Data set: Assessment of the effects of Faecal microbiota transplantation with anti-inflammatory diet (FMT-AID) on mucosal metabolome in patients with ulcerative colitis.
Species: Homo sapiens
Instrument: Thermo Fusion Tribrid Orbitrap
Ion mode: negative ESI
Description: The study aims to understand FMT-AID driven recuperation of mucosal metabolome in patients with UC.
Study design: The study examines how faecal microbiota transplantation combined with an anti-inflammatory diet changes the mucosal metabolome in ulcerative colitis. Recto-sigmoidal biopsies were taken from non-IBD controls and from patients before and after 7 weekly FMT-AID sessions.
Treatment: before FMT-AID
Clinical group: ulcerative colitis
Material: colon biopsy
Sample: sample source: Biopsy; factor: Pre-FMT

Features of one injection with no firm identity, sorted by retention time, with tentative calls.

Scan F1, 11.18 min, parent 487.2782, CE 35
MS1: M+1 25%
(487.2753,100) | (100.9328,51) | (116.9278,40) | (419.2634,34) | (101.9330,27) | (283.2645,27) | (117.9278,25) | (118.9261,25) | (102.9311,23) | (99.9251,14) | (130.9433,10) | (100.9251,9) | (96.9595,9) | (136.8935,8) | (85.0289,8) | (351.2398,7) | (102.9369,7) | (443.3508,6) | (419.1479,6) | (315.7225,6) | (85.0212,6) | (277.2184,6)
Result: Not annotated.

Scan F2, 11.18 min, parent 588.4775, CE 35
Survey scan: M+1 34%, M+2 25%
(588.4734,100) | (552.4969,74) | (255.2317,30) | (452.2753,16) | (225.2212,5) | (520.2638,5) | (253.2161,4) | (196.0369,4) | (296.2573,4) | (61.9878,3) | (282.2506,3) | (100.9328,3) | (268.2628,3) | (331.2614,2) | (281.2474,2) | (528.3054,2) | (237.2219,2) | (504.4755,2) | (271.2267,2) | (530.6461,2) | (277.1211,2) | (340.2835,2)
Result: Precursor loses HCl to 552.4969. Candidate ion formulas, none certain: C34H67ClNO4- (68% of fragment height).

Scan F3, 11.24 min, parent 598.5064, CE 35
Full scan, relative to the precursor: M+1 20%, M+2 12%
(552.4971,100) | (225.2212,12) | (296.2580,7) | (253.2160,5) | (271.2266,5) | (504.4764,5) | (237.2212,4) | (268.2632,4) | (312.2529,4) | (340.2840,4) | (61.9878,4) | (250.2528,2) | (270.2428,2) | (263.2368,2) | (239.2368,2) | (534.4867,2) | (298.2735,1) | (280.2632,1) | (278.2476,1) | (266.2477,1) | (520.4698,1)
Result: Probably Cer 34:1;O3, C34H67NO4, as [M+HCOO]-.
Fragment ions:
- m/z 225.2212 C15H29O-
- m/z 237.2212 C16H29O-
- m/z 253.2160 C16H29O2-
- m/z 268.2632 C17H34NO-
- m/z 271.2266 C16H31O3-
- m/z 296.2580 C18H34NO2-
- m/z 504.4764 C33H62NO2- loss of C2H6O4
- m/z 552.4971 C34H66NO4- loss of CH2O2
